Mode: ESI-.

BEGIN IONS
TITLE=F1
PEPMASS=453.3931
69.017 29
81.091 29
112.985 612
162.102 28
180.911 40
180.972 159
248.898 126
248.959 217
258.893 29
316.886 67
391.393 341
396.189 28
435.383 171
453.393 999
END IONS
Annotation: Likely formula C28H54O4 ([M-H]-, ion C28H53O4-). The spectrum may be mixed. Elutes at 174 s. Collision energy 35.

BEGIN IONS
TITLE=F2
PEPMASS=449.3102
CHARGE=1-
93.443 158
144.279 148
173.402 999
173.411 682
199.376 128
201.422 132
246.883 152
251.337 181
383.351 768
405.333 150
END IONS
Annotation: Ion formula probably C27H45O3S-. Another ion of the same compound would help confirm this. Some main peaks are unassigned, so the spectrum may be mixed. Elutes at 173 s. Collision energy 35.

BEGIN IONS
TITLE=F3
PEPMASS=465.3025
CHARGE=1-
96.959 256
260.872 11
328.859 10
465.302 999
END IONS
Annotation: Likely formula C27H46O4S ([M-H]-, ion C27H45O4S-). Class: Steroids and steroid derivatives. Confidence 0.77. Elutes at 169 s. Collision energy 35.
Fragment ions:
  96.959 = HO4S-
  465.302 = precursor
Possible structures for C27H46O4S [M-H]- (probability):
  0.32 cholesterol sulfate, CC(C)CCCC(C)C1CCC2C3CC=C4CC(OS(=O)(=O)O)CCC4(C)C3CCC12C
  0.09 CC(C)CCCC(C)C1CCC2C3CC=C4CCCC(OS(=O)(=O)O)C4(C)C3CCC12C
  0.09 CC(CCC(C)(C)C)C1CCC2C3CC=C4CC(OS(=O)(=O)O)CCC4(C)C3CCC12C
  0.08 CC(C)CCCC(C)C1CC2C3CC=C4CC(OS(=O)(=O)O)CCC4(C)C3CCC2(C)C1
  0.04 CCCCCCCCC1CCC2C3CC=C4CC(OS(=O)(=O)O)CCC4(C)C3CCC12C
  0.38 not listed

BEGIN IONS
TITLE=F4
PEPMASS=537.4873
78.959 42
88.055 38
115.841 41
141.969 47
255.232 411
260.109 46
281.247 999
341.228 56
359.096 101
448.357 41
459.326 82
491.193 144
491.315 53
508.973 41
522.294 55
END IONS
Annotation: Ion formula C34H65O4-; adduct and structure open. Class: Fatty Acyls. This scan alone may not settle the call. Confidence 0.97. Elutes at 171 s. Collision energy 35.
Fragment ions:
  255.232 = C16H31O2-
  281.247 = C18H33O2-

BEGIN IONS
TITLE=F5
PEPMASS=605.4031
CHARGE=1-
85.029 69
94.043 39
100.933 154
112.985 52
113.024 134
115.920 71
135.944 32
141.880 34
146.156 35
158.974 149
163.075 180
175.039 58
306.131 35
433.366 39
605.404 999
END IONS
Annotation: Likely formula C35H58O8 ([M-H]-, ion C35H57O8-). This scan alone may not settle the call. Confidence 0.76. Elutes at 175 s. Collision energy 35.
Fragment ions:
  85.029 = C4H5O2-
  113.024 = C5H5O3-
  163.075 = C10H11O2-
  175.039 = C10H7O3-
  433.366 = C28H49O3-
  605.404 = precursor

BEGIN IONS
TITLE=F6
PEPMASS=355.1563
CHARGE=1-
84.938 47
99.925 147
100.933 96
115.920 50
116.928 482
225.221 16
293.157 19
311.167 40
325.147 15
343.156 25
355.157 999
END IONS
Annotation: Probably not a sample metabolite as such: iron adduct ion, FeC17H31O4-. Confidence 0.54. Elutes at 171 s. Collision energy 35.

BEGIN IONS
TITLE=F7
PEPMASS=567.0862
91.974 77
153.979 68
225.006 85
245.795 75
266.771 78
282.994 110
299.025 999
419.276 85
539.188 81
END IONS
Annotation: Formula: undetermined. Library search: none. Elutes at 171 s. Collision energy 35.

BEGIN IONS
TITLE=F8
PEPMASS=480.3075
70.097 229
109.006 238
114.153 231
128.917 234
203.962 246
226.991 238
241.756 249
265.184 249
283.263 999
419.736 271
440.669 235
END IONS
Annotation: Tentatively the lipid LPE 18:0 (C23H48NO7P, [M-H]-). Elutes at 174 s. Collision energy 35.

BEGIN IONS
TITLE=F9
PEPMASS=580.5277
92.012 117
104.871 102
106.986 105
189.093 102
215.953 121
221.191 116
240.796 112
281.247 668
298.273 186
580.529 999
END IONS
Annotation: Ion formula probably C36H70NO4-. This scan alone may not settle the call. Confidence 0.87. Elutes at 172 s. Collision energy 35.
Fragment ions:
  221.191 = C15H25O-
  281.247 = C18H33O2-
  298.273 = C18H36NO2-
  580.529 = precursor

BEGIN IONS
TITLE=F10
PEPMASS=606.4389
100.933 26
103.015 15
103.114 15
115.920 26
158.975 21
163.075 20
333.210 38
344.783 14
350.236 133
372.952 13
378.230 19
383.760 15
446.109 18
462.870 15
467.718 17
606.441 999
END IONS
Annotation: Formula candidates: C32H64NO7S- 0.23. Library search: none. Elutes at 177 s. Collision energy 35.

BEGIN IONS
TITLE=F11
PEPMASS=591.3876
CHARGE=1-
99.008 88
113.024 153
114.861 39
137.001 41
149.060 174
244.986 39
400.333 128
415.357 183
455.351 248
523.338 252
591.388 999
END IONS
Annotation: Likely formula C34H56O8 ([M-H]-, ion C34H55O8-). Confidence 0.78. Elutes at 171 s. Collision energy 35.
Fragment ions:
  99.008 = C4H3O3-
  113.024 = C5H5O3-
  149.060 = C9H9O2-
  415.357 = C28H47O2-
  455.351 = C30H47O3-
  523.338 = C33H47O5- (CH8O3 lost)
  591.388 = precursor

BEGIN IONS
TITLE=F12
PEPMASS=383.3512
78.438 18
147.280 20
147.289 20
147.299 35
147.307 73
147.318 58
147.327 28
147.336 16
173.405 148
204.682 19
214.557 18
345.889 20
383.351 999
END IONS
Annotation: Ion formula C24H47O3-; adduct and structure open. This scan alone may not settle the call. Elutes at 176 s. Collision energy 35.

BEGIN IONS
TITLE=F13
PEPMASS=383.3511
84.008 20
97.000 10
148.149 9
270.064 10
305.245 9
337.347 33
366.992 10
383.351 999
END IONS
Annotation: Ion formula probably C24H47O3-. Elutes at 172 s. Collision energy 35.

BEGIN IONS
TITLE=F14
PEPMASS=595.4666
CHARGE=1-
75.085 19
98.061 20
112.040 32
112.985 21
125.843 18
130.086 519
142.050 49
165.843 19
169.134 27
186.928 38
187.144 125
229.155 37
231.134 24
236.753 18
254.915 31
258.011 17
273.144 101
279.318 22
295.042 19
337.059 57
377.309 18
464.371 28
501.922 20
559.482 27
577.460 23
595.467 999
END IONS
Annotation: Likely formula C34H64N2O6 ([M-H]-, ion C34H63N2O6-). Confidence 0.70. Elutes at 176 s. Collision energy 35.
Fragment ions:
  112.040 = C5H6NO2-
  130.086 = C6H12NO2-
  142.050 = C6H8NO3-
  169.134 = C9H17N2O-
  187.144 = C9H19N2O2-
  229.155 = C11H21N2O3-
  231.134 = C10H19N2O4-
  273.144 = C12H21N2O5-
  464.371 = C28H50NO4-
  577.460 = C34H61N2O5- (H2O lost)
  595.467 = precursor

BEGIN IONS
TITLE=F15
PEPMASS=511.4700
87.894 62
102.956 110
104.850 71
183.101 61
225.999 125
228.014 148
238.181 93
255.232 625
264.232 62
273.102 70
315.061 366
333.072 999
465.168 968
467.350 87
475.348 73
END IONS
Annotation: Ion formula C32H63O4-; adduct and structure open. Some main peaks are unassigned, so the spectrum may be mixed. The spectrum may be mixed. Elutes at 172 s. Collision energy 35.

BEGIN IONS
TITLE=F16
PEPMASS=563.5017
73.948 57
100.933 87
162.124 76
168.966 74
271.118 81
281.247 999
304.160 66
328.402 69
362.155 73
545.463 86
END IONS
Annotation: Ion formula C36H67O4-; adduct and structure open. This scan alone may not settle the call. Confidence 0.93. Elutes at 173 s. Collision energy 35.
Fragment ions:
  281.247 = C18H33O2-

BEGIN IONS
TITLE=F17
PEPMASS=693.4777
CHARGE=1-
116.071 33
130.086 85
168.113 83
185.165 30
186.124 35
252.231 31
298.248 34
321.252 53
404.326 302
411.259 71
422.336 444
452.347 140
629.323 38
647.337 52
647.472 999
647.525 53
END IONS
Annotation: Precursor loses CH2O2 to 647.472. Formula candidates: C37H65N4O8- 0.10. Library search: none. Elutes at 171 s. Collision energy 35.

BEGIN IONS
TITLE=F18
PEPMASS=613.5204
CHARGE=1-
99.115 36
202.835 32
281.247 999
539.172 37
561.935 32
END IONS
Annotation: Ion formula probably C40H69O4-. Confidence 0.73. Elutes at 172 s. Collision energy 35.
Fragment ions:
  281.247 = C18H33O2-

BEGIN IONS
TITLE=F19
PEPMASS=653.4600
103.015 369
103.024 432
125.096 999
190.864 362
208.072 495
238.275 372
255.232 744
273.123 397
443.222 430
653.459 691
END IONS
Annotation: Ion formula C37H65O9-; adduct and structure open. This scan alone may not settle the call. Elutes at 171 s. Collision energy 35.

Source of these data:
Organism or sample type: Homo sapiens
Instrument: Obitrap ID-X Tribrid
Clinical group: deceased body donor
Material: tibial bone
Time: 219 days post-mortem
Decomposition stage: Skeletonised
Method: HILIC, negative ESI, metabolomics
Study: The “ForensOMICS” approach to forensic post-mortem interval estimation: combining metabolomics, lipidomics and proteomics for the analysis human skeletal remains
